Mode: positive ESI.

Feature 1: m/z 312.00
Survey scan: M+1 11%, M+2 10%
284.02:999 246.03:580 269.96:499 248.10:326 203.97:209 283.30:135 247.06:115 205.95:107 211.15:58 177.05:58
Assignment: Reads as metal adduct ion. It comes off at 1.7 min. Collision energy 35.

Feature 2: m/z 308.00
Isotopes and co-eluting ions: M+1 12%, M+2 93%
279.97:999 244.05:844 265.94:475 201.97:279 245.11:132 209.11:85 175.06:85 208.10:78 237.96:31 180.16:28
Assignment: Reads as inorganic or metal-containing ion. A better scan would help confirm this. It comes off at 1.7 min. Collision energy 35.

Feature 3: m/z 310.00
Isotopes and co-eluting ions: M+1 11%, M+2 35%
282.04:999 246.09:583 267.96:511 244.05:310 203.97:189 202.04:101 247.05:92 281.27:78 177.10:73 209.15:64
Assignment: Reads as inorganic or metal-containing ion. A better scan would help confirm this. It comes off at 1.7 min. Collision energy 35.

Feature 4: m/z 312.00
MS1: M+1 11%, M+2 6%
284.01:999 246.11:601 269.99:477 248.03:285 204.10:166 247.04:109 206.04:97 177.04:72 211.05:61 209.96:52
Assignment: Reads as metal adduct ion. A better scan would help confirm this. It comes off at 1.7 min. Collision energy 35.

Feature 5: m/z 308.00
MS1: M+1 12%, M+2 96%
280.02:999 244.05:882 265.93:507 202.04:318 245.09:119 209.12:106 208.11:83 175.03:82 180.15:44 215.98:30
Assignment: Reads as inorganic or metal-containing ion. A better scan would help confirm this. It comes off at 1.8 min. Collision energy 35.

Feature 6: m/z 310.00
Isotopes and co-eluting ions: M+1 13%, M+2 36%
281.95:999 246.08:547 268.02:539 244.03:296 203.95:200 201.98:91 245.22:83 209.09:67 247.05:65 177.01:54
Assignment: Reads as inorganic or metal-containing ion. A better scan would help confirm this. It comes off at 1.8 min. Collision energy 35.

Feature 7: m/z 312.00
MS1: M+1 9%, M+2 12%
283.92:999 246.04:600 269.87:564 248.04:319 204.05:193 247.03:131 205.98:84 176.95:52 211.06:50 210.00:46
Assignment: Reads as inorganic or metal-containing ion. A better scan would help confirm this. It comes off at 1.8 min. Collision energy 35.

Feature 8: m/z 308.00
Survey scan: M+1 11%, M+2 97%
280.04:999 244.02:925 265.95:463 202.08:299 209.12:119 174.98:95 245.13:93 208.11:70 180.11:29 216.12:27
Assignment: Reads as inorganic or metal-containing ion. A better scan would help confirm this. It comes off at 1.8 min. Collision energy 35.

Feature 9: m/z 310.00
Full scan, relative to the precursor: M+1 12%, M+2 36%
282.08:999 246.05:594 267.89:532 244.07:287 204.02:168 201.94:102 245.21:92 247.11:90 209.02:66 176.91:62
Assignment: Reads as inorganic or metal-containing ion. A better scan would help confirm this. It comes off at 1.8 min. Collision energy 35.

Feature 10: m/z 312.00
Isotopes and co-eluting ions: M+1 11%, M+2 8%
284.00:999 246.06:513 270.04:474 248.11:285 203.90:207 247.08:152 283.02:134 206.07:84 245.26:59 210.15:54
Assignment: Reads as metal adduct ion. A better scan would help confirm this. It comes off at 1.8 min. Collision energy 35.

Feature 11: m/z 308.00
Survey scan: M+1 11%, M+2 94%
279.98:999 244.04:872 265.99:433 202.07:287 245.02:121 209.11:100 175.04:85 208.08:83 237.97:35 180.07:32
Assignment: Reads as inorganic or metal-containing ion. A better scan would help confirm this. It comes off at 1.8 min. Collision energy 35.

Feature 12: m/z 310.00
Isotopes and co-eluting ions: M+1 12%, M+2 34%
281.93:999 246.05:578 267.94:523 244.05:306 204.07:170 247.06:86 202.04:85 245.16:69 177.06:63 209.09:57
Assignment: Reads as inorganic or metal-containing ion. A better scan would help confirm this. It comes off at 1.8 min. Collision energy 35.

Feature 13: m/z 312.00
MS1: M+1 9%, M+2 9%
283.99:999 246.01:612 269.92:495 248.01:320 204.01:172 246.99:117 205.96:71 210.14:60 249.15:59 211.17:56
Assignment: Reads as inorganic or metal-containing ion. A better scan would help confirm this. It comes off at 1.8 min. Collision energy 35.

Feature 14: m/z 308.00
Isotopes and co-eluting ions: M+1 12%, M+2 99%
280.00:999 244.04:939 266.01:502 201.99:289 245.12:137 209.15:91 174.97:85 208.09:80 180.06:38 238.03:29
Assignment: Reads as inorganic or metal-containing ion. A better scan would help confirm this. It comes off at 1.8 min. Collision energy 35.

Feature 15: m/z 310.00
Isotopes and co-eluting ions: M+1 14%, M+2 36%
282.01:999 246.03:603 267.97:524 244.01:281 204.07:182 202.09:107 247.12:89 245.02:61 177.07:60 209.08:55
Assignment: Reads as inorganic or metal-containing ion. A better scan would help confirm this. It comes off at 1.8 min. Collision energy 35.

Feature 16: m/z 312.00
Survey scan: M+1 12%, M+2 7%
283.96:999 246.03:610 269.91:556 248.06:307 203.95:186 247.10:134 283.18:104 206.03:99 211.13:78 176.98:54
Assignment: Reads as inorganic or metal-containing ion. A better scan would help confirm this. It comes off at 1.8 min. Collision energy 35.

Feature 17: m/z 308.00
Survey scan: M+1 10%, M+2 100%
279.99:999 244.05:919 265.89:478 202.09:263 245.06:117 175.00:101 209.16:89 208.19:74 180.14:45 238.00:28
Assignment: Reads as inorganic or metal-containing ion. A better scan would help confirm this. It comes off at 1.8 min. Collision energy 35.

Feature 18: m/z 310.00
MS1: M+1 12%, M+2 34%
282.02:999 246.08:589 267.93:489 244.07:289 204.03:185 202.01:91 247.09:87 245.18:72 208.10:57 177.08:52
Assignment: Reads as inorganic or metal-containing ion. A better scan would help confirm this. It comes off at 1.9 min. Collision energy 35.

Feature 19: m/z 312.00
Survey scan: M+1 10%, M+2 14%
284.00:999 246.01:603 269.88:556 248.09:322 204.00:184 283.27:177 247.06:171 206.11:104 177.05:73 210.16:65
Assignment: Reads as inorganic or metal-containing ion. A better scan would help confirm this. It comes off at 1.9 min. Collision energy 35.

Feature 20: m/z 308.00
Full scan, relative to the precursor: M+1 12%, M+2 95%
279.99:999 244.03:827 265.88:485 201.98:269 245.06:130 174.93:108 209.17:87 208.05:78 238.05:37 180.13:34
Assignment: Reads as inorganic or metal-containing ion. A better scan would help confirm this. It comes off at 1.9 min. Collision energy 35.

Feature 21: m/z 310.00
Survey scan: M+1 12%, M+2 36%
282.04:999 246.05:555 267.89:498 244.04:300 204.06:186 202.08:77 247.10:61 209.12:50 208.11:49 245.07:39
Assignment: Reads as inorganic or metal-containing ion. A better scan would help confirm this. It comes off at 1.9 min. Collision energy 35.

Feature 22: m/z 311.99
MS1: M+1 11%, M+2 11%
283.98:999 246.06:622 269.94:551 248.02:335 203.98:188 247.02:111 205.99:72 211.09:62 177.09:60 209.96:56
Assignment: Reads as inorganic or metal-containing ion. A better scan would help confirm this. It comes off at 1.9 min. Collision energy 35.

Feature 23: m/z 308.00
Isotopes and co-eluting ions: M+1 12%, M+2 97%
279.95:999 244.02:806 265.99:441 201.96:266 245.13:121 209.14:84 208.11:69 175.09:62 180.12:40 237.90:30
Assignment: Reads as inorganic or metal-containing ion. A better scan would help confirm this. It comes off at 1.9 min. Collision energy 35.

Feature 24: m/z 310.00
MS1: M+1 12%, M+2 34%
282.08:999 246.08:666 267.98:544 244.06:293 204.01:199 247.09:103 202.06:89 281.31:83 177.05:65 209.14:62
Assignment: Reads as inorganic or metal-containing ion. A better scan would help confirm this. It comes off at 1.9 min. Collision energy 35.

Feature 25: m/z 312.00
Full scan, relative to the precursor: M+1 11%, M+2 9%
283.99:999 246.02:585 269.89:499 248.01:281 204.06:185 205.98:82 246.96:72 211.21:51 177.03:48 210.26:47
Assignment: Reads as metal adduct ion. A better scan would help confirm this. It comes off at 1.9 min. Collision energy 35.

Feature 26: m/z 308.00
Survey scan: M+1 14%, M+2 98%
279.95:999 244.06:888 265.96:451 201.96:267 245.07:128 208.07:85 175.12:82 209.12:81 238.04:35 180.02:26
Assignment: Reads as inorganic or metal-containing ion. A better scan would help confirm this. It comes off at 1.9 min. Collision energy 35.

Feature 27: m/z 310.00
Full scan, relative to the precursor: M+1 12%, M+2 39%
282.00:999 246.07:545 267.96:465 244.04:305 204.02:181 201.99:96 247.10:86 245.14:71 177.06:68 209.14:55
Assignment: Reads as inorganic or metal-containing ion. A better scan would help confirm this. It comes off at 1.9 min. Collision energy 35.

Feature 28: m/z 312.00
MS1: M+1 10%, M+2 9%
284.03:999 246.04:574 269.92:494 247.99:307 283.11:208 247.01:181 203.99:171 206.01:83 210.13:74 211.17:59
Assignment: Reads as inorganic or metal-containing ion. A better scan would help confirm this. It comes off at 1.9 min. Collision energy 35.

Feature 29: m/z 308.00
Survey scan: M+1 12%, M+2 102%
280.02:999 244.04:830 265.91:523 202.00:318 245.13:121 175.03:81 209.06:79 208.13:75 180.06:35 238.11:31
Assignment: Reads as inorganic or metal-containing ion. A better scan would help confirm this. It comes off at 1.9 min. Collision energy 35.

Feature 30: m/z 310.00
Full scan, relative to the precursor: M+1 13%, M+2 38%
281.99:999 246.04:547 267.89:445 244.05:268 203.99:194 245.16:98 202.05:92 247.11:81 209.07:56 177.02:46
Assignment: Reads as inorganic or metal-containing ion. A better scan would help confirm this. It comes off at 2.0 min. Collision energy 35.

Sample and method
Listed for the study as a whole: Allium tuberosum, Allium fistulosum x Allium tuberosum, Allium fistulosum, blank sample
MS platform: LTQ-FT (Thermo Fisher Scientific)
Run details: tissue: leaf; organism: Allium fistulosum; cultivar: Nissatonegi
Data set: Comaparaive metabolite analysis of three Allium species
